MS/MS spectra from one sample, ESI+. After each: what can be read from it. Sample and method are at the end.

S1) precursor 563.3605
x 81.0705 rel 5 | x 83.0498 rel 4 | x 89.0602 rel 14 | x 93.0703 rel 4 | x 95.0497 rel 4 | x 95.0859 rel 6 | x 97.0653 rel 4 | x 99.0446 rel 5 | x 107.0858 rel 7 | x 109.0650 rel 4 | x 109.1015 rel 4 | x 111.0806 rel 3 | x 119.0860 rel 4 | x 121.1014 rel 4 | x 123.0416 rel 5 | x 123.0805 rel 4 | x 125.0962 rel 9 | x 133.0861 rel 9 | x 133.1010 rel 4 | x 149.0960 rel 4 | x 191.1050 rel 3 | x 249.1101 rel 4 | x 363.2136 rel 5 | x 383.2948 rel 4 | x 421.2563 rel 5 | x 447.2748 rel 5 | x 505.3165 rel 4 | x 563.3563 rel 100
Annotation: Tentative composition C32H51O8+. A better scan would help confirm this. RT = 4.6 min.
Peaks: m/z 563.3563 precursor; m/z 505.3165 C29H45O7+; m/z 447.2748 C26H39O6+; m/z 383.2948 C26H39O2+; m/z 149.0960 C10H13O+; m/z 133.1010 C10H13+; m/z 125.0962 C8H13O+; m/z 123.0805 C8H11O+; m/z 121.1014 C9H13+; m/z 119.0860 C9H11+; m/z 111.0806 C7H11O+; m/z 109.1015 C8H13+; m/z 109.0650 C7H9O+; m/z 107.0858 C8H11+; m/z 99.0446 C5H7O2+; m/z 97.0653 C6H9O+; m/z 95.0859 C7H11+; m/z 95.0497 C6H7O+; m/z 93.0703 C7H9+; m/z 83.0498 C5H7O+; m/z 81.0705 C6H9+

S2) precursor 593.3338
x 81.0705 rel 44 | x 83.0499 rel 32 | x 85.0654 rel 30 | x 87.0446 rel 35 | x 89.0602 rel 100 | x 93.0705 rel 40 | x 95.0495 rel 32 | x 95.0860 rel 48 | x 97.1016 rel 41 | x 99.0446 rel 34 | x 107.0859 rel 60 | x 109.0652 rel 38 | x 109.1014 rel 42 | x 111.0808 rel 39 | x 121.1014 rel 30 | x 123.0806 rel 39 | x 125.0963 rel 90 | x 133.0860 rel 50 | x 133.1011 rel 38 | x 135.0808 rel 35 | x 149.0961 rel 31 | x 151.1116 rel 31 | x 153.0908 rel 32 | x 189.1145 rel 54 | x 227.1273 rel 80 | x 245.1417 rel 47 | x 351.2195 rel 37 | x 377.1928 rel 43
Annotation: Tentative composition C28H50NO12+. The selected precursor is its M+1 isotope peak. RT = 4.6 min

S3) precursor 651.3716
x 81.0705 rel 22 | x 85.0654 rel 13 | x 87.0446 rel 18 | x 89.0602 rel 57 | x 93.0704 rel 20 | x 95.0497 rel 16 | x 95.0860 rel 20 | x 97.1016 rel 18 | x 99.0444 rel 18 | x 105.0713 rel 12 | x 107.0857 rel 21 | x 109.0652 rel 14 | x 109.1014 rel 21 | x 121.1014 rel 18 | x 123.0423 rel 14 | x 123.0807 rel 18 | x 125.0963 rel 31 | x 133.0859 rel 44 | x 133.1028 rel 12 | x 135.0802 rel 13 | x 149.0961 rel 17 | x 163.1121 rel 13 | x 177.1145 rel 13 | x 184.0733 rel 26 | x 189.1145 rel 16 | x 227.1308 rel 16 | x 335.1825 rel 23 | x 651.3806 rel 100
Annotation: Low-mass fragments fit 121.1014 C9H13+, 109.1014 C8H13+, 109.0652 C7H9O+, 107.0857 C8H11+, 99.0444 C5H7O2+, 97.1016 C7H13+, 95.0860 C7H11+, 95.0497 C6H7O+, 93.0704 C7H9+, 89.0602 C4H9O2+, 87.0446 C4H7O2+, 85.0654 C5H9O+, 81.0705 C6H9+. RT = 4.6 min

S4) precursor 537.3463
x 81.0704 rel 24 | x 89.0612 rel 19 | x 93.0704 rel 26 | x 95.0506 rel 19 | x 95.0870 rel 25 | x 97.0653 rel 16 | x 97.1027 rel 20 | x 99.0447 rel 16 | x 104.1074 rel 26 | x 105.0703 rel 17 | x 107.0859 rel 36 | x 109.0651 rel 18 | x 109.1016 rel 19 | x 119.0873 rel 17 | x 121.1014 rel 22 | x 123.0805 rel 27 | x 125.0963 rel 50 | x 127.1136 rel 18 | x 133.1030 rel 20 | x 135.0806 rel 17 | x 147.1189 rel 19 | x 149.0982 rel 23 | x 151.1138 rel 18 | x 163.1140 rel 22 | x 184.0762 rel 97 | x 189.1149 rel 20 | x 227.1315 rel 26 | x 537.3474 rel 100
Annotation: Low-mass fragments fit 121.1014 C9H13+, 109.1016 C8H13+, 109.0651 C7H9O+, 107.0859 C8H11+, 105.0703 C8H9+, 104.1074 C5H14NO+, 99.0447 C5H7O2+, 97.0653 C6H9O+, 93.0704 C7H9+, 81.0704 C6H9+. RT = 4.6 min

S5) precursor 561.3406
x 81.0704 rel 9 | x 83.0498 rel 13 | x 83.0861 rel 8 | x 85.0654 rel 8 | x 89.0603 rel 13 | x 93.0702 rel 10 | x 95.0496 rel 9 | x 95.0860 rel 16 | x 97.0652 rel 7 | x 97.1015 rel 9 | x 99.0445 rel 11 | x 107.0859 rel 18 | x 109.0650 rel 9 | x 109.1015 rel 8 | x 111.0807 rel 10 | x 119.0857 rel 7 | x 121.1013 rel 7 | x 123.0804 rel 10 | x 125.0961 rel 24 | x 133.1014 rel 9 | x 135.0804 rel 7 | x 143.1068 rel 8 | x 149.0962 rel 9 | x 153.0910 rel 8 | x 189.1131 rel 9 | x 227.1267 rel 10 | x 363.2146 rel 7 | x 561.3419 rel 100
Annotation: Likely formula C30H50O8 ([M+Na]+, ion C30H50NaO8+). A better scan would help confirm this. RT = 4.6 min.
Peaks: m/z 561.3419 precursor; m/z 363.2146 C19H32NaO5+; m/z 189.1131 C9H17O4+; m/z 153.0910 C9H13O2+; m/z 149.0962 C10H13O+; m/z 143.1068 C8H15O2+; m/z 135.0804 C9H11O+; m/z 133.1014 C10H13+; m/z 125.0961 C8H13O+; m/z 123.0804 C8H11O+; m/z 121.1013 C9H13+; m/z 119.0857 C9H11+; m/z 111.0807 C7H11O+; m/z 109.1015 C8H13+; m/z 109.0650 C7H9O+; m/z 107.0859 C8H11+; m/z 99.0445 C5H7O2+; m/z 97.1015 C7H13+; m/z 97.0652 C6H9O+; m/z 95.0860 C7H11+; m/z 95.0496 C6H7O+; m/z 93.0702 C7H9+; m/z 85.0654 C5H9O+; m/z 83.0861 C6H11+; m/z 83.0498 C5H7O+; m/z 81.0704 C6H9+

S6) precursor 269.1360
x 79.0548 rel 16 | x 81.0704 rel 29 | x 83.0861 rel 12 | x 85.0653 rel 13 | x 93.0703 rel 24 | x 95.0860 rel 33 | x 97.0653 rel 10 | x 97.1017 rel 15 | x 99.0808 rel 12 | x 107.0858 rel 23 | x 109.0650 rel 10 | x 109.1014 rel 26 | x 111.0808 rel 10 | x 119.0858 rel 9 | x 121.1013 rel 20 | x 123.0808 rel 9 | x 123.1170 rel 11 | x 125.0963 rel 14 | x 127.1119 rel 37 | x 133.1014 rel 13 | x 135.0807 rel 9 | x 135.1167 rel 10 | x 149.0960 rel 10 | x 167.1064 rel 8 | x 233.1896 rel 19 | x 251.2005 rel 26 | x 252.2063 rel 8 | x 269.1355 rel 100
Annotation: Tentative composition C12H22NaO5+. RT = 4.6 min.
Peaks: m/z 269.1355 precursor; m/z 167.1064 C10H15O2+; m/z 149.0960 C10H13O+; m/z 135.1167 C10H15+; m/z 135.0807 C9H11O+; m/z 133.1014 C10H13+; m/z 127.1119 C8H15O+; m/z 125.0963 C8H13O+; m/z 123.1170 C9H15+; m/z 123.0808 C8H11O+; m/z 121.1013 C9H13+; m/z 119.0858 C9H11+; m/z 111.0808 C7H11O+; m/z 109.1014 C8H13+; m/z 109.0650 C7H9O+; m/z 107.0858 C8H11+; m/z 99.0808 C6H11O+; m/z 97.1017 C7H13+; m/z 97.0653 C6H9O+; m/z 95.0860 C7H11+; m/z 93.0703 C7H9+; m/z 85.0653 C5H9O+; m/z 83.0861 C6H11+; m/z 81.0704 C6H9+; m/z 79.0548 C6H7+

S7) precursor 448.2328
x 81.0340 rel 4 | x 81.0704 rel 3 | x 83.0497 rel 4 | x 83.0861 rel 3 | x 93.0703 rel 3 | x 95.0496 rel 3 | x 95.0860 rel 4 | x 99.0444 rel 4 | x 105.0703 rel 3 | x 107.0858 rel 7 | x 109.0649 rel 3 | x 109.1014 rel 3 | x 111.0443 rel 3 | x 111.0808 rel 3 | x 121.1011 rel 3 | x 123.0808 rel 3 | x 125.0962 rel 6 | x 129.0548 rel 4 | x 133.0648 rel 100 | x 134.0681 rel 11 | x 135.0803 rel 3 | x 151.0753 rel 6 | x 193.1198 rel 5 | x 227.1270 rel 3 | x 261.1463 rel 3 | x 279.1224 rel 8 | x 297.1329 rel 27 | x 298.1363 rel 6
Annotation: Likely formula C24H30O7 ([M+NH4]+, ion C24H34NO7+). RT = 4.7 min.
Peaks: m/z 297.1329 C15H21O6+; m/z 279.1224 C15H19O5+; m/z 151.0753 C9H11O2+; m/z 133.0648 C9H9O+; m/z 125.0962 C8H13O+; m/z 107.0858 C8H11+; m/z 81.0340 C5H5O+

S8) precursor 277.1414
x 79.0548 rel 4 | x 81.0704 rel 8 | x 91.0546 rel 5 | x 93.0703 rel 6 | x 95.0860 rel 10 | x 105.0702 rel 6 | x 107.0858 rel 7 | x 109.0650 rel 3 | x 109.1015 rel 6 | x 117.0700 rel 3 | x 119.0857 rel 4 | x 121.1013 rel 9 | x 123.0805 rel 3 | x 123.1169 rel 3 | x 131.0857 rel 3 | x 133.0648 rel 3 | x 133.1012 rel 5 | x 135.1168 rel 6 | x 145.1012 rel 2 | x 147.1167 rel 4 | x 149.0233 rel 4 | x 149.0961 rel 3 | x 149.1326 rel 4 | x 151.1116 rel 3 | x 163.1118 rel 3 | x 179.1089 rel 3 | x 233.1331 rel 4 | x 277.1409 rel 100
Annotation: Likely formula C14H22O4 ([M+Na]+, ion C14H22NaO4+). RT = 4.7 min.
Peaks: m/z 277.1409 precursor; m/z 163.1118 C11H15O+; m/z 151.1116 C10H15O+; m/z 149.1326 C11H17+; m/z 149.0961 C10H13O+; m/z 147.1167 C11H15+; m/z 145.1012 C11H13+; m/z 135.1168 C10H15+; m/z 133.1012 C10H13+; m/z 133.0648 C9H9O+; m/z 131.0857 C10H11+; m/z 123.1169 C9H15+; m/z 123.0805 C8H11O+; m/z 121.1013 C9H13+; m/z 119.0857 C9H11+; m/z 117.0700 C9H9+; m/z 109.1015 C8H13+; m/z 109.0650 C7H9O+; m/z 107.0858 C8H11+; m/z 105.0702 C8H9+; m/z 95.0860 C7H11+; m/z 93.0703 C7H9+; m/z 91.0546 C7H7+; m/z 81.0704 C6H9+; m/z 79.0548 C6H7+

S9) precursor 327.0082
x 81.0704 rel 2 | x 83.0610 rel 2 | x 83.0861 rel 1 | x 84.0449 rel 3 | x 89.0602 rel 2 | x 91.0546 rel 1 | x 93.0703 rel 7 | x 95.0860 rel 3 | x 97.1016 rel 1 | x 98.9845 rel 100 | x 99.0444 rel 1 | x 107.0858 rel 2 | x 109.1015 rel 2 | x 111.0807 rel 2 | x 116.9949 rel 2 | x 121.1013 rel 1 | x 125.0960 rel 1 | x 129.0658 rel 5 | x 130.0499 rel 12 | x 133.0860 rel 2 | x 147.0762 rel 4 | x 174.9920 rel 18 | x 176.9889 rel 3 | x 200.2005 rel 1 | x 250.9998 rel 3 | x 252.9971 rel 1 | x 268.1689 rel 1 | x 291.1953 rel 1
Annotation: Tentative composition C9H19Cl3O4P+. RT = 4.7 min

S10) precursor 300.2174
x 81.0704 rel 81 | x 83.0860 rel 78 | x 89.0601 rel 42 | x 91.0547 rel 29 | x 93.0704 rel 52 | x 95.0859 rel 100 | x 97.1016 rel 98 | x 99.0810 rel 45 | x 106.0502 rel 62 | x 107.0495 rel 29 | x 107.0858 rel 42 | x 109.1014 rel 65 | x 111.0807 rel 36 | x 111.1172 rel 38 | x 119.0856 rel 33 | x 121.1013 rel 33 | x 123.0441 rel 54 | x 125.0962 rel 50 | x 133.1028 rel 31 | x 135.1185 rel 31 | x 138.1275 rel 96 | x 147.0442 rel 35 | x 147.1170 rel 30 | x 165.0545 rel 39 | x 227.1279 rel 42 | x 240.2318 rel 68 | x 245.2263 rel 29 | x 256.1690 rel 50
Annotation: Tentatively the lipid FA 13:1 amide of serine (C16H29NO4, [M+H]+). RT = 4.7 min.
Peaks: m/z 227.1279 C12H19O4+; m/z 165.0545 C9H9O3+; m/z 147.1170 C11H15+; m/z 147.0442 C9H7O2+; m/z 138.1275 C9H16N+; m/z 125.0962 C8H13O+; m/z 123.0441 C7H7O2+; m/z 121.1013 C9H13+; m/z 119.0856 C9H11+; m/z 111.1172 C8H15+; m/z 111.0807 C7H11O+; m/z 109.1014 C8H13+; m/z 107.0858 C8H11+; m/z 107.0495 C7H7O+; m/z 106.0502 C3H8NO3+; m/z 99.0810 C6H11O+; m/z 97.1016 C7H13+; m/z 95.0859 C7H11+; m/z 93.0704 C7H9+; m/z 91.0547 C7H7+; m/z 83.0860 C6H11+; m/z 81.0704 C6H9+

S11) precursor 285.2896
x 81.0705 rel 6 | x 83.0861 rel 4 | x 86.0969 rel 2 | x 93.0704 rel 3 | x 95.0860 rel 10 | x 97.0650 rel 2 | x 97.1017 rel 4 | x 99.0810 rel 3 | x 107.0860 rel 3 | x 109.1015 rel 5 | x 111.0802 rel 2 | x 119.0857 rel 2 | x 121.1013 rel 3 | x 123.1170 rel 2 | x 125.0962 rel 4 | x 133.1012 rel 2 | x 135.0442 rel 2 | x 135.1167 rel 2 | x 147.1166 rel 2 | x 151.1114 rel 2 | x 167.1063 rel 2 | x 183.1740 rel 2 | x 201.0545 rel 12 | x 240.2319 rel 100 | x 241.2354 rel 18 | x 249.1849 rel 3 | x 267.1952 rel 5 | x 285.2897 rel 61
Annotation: Likely N-[3-(Dimethylamino)propyl]dodecanamide, CCCCCCCCCCCC(=O)NCCCN(C)C or a close isomer (C17H36N2O, [M+H]+). RT = 4.7 min.
Peaks: m/z 285.2897 precursor; m/z 240.2319 C15H30NO+; m/z 109.1015 C8H13+; m/z 95.0860 C7H11+; m/z 81.0705 C6H9+
Possible structures for C17H36N2O [M+H]+ (probability): N-[3-(Dimethylamino)propyl]dodecanamide, CCCCCCCCCCCC(=O)NCCCN(C)C, p=0.77; none of these, p=0.23

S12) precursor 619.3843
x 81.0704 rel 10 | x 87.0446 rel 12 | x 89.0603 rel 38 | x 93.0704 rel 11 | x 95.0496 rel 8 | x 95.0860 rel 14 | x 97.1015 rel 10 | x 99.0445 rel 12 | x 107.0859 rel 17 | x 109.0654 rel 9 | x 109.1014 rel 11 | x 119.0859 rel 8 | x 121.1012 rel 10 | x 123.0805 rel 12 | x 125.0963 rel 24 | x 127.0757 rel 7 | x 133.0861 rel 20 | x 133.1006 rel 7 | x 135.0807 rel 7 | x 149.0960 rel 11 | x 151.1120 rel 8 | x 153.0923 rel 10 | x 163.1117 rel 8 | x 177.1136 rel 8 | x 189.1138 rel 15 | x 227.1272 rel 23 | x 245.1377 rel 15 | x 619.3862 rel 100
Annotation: Candidate ion formulas, none certain: C35H55O9+ (91% of fragment height). If C35H55O9+: fragments: 245.1377 C12H21O5+, 227.1272 C12H19O4+, 163.1117 C11H15O+, 151.1120 C10H15O+, 149.0960 C10H13O+, 135.0807 C9H11O+, 133.1006 C10H13+, 127.0757 C7H11O2+, 125.0963 C8H13O+, 123.0805 C8H11O+, 121.1012 C9H13+, 119.0859 C9H11+, 109.1014 C8H13+, 109.0654 C7H9O+, 107.0859 C8H11+, 99.0445 C5H7O2+, 97.1015 C7H13+, 95.0860 C7H11+, 95.0496 C6H7O+, 93.0704 C7H9+, 87.0446 C4H7O2+, 81.0704 C6H9+. RT = 4.7 min

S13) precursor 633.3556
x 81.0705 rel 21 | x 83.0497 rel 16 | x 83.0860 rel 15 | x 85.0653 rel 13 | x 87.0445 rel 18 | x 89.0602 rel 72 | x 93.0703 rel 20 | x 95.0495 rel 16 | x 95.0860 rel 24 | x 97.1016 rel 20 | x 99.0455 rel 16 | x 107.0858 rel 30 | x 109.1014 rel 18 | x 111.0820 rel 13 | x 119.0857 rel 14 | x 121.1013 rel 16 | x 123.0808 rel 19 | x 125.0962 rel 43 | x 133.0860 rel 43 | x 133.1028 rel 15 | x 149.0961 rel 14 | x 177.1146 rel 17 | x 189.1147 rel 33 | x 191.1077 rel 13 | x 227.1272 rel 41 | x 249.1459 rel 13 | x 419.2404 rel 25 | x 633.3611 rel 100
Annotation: Low-mass fragments fit 123.0808 C8H11O+, 121.1013 C9H13+, 119.0857 C9H11+, 109.1014 C8H13+, 107.0858 C8H11+, 97.1016 C7H13+, 95.0860 C7H11+, 95.0495 C6H7O+, 93.0703 C7H9+, 89.0602 C4H9O2+, 87.0445 C4H7O2+, 85.0653 C5H9O+, 83.0860 C6H11+, 83.0497 C5H7O+, 81.0705 C6H9+. RT = 4.7 min

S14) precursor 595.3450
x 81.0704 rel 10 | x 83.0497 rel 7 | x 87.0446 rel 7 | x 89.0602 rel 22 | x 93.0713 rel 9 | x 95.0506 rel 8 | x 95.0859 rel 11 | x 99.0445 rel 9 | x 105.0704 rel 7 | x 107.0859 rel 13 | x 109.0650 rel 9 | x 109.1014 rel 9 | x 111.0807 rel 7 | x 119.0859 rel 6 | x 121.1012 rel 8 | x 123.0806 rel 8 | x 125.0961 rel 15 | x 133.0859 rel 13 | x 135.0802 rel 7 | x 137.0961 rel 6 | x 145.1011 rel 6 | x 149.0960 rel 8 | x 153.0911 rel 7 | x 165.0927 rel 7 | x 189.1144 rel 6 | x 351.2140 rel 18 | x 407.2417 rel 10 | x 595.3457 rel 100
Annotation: Low-mass fragments fit 145.1011 C11H13+, 121.1012 C9H13+, 119.0859 C9H11+, 111.0807 C7H11O+, 109.1014 C8H13+, 107.0859 C8H11+, 105.0704 C8H9+, 99.0445 C5H7O2+, 95.0859 C7H11+, 89.0602 C4H9O2+, 87.0446 C4H7O2+, 83.0497 C5H7O+, 81.0704 C6H9+. RT = 4.7 min

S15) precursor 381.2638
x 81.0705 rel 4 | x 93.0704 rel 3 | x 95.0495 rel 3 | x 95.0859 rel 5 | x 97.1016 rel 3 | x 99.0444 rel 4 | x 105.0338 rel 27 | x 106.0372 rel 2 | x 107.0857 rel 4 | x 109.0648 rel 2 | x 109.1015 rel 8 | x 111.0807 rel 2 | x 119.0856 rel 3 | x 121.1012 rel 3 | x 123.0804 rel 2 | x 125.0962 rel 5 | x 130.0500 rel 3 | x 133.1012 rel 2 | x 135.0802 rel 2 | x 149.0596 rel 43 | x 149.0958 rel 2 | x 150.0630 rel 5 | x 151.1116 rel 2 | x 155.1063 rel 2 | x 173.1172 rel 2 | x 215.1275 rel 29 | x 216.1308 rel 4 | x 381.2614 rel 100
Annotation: Tentative composition C22H37O5+. Another ion of the same compound would help confirm this. RT = 4.7 min.
Peaks: m/z 381.2614 precursor; m/z 215.1275 C11H19O4+; m/z 173.1172 C9H17O3+; m/z 155.1063 C9H15O2+; m/z 151.1116 C10H15O+; m/z 149.0958 C10H13O+; m/z 149.0596 C9H9O2+; m/z 135.0802 C9H11O+; m/z 133.1012 C10H13+; m/z 125.0962 C8H13O+; m/z 123.0804 C8H11O+; m/z 121.1012 C9H13+; m/z 119.0856 C9H11+; m/z 111.0807 C7H11O+; m/z 109.1015 C8H13+; m/z 109.0648 C7H9O+; m/z 107.0857 C8H11+; m/z 105.0338 C7H5O+; m/z 99.0444 C5H7O2+; m/z 97.1016 C7H13+; m/z 95.0859 C7H11+; m/z 95.0495 C6H7O+; m/z 93.0704 C7H9+; m/z 81.0705 C6H9+

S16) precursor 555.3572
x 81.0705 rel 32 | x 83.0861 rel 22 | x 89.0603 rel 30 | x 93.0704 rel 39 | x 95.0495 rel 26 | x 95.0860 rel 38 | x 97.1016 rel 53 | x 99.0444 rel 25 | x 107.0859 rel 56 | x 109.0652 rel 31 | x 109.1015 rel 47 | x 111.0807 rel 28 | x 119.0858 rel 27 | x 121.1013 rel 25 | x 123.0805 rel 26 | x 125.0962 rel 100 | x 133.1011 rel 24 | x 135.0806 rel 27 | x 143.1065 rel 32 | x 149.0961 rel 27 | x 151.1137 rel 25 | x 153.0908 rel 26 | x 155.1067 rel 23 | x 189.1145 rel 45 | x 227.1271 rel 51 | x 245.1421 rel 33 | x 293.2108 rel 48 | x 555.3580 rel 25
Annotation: Low-mass fragments fit 133.1011 C10H13+, 121.1013 C9H13+, 119.0858 C9H11+, 109.1015 C8H13+, 109.0652 C7H9O+, 107.0859 C8H11+, 99.0444 C5H7O2+, 97.1016 C7H13+, 95.0860 C7H11+, 95.0495 C6H7O+, 93.0704 C7H9+, 89.0603 C4H9O2+, 83.0861 C6H11+, 81.0705 C6H9+. RT = 4.8 min

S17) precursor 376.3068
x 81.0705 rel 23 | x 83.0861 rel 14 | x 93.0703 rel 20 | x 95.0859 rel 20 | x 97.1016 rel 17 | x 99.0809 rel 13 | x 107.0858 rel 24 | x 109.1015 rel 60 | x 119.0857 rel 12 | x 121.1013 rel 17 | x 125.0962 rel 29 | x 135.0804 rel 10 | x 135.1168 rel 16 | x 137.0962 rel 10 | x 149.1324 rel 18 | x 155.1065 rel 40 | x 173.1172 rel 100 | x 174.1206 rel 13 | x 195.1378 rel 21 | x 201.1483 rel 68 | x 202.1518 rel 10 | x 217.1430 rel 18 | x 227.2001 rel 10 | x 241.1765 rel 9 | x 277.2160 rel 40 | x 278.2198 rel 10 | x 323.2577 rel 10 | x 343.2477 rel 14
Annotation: Likely formula C20H38O5 ([M+NH4]+, ion C20H42NO5+). RT = 4.8 min.
Peaks: m/z 323.2577 C20H35O3+; m/z 277.2160 C18H29O2+; m/z 227.2001 C14H27O2+; m/z 217.1430 C11H21O4+; m/z 201.1483 C11H21O3+; m/z 195.1378 C12H19O2+; m/z 173.1172 C9H17O3+; m/z 155.1065 C9H15O2+; m/z 149.1324 C11H17+; m/z 137.0962 C9H13O+; m/z 135.1168 C10H15+; m/z 135.0804 C9H11O+; m/z 125.0962 C8H13O+; m/z 121.1013 C9H13+; m/z 119.0857 C9H11+; m/z 109.1015 C8H13+; m/z 107.0858 C8H11+; m/z 99.0809 C6H11O+; m/z 97.1016 C7H13+; m/z 95.0859 C7H11+; m/z 93.0703 C7H9+; m/z 83.0861 C6H11+; m/z 81.0705 C6H9+

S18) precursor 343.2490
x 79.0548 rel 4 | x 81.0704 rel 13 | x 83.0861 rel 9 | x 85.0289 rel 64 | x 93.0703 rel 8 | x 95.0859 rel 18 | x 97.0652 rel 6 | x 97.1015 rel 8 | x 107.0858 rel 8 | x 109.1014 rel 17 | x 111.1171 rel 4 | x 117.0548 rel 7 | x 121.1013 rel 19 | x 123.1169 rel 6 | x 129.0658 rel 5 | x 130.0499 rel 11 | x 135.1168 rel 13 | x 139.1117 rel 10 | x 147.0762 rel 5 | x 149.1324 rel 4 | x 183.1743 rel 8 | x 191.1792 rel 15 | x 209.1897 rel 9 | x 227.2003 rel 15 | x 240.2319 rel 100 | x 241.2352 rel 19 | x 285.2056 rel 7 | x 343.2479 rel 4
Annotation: Tentative composition C19H35O5+. A better scan would help confirm this. RT = 4.8 min.
Peaks: m/z 343.2479 precursor; m/z 285.2056 C16H29O4+; m/z 227.2003 C14H27O2+; m/z 209.1897 C14H25O+; m/z 191.1792 C14H23+; m/z 183.1743 C12H23O+; m/z 149.1324 C11H17+; m/z 139.1117 C9H15O+; m/z 135.1168 C10H15+; m/z 123.1169 C9H15+; m/z 121.1013 C9H13+; m/z 117.0548 C5H9O3+; m/z 109.1014 C8H13+; m/z 107.0858 C8H11+; m/z 97.1015 C7H13+; m/z 97.0652 C6H9O+; m/z 95.0859 C7H11+; m/z 93.0703 C7H9+; m/z 85.0289 C4H5O2+; m/z 83.0861 C6H11+; m/z 81.0704 C6H9+

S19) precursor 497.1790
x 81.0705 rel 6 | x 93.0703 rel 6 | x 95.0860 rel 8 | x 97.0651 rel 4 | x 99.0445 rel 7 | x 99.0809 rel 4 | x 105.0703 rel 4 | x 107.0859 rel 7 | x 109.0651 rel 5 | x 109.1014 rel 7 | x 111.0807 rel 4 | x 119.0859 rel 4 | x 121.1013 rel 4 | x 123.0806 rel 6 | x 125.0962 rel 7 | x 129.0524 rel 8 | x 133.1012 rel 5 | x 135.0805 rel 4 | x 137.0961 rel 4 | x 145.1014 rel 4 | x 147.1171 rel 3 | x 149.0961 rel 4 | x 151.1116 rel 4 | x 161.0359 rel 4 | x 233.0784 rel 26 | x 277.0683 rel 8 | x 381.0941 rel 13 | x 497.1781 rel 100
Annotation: Tentative composition C25H30NaO9+. Another ion of the same compound would help confirm this. RT = 4.8 min.
Peaks: m/z 497.1781 precursor; m/z 381.0941 C19H18NaO7+; m/z 277.0683 C12H14NaO6+; m/z 233.0784 C11H14NaO4+; m/z 151.1116 C10H15O+; m/z 149.0961 C10H13O+; m/z 147.1171 C11H15+; m/z 145.1014 C11H13+; m/z 137.0961 C9H13O+; m/z 135.0805 C9H11O+; m/z 133.1012 C10H13+; m/z 129.0524 C4H10NaO3+; m/z 125.0962 C8H13O+; m/z 123.0806 C8H11O+; m/z 121.1013 C9H13+; m/z 119.0859 C9H11+; m/z 111.0807 C7H11O+; m/z 109.1014 C8H13+; m/z 109.0651 C7H9O+; m/z 107.0859 C8H11+; m/z 105.0703 C8H9+; m/z 99.0809 C6H11O+; m/z 99.0445 C5H7O2+; m/z 97.0651 C6H9O+; m/z 95.0860 C7H11+; m/z 93.0703 C7H9+; m/z 81.0705 C6H9+

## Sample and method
Listed for the study as a whole: Homo sapiens, environmental samples
Instrument: Orbitrap (Q-Exactive)
Study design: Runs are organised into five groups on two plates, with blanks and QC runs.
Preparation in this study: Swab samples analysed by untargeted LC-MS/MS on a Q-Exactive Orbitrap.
Run details: material: swab
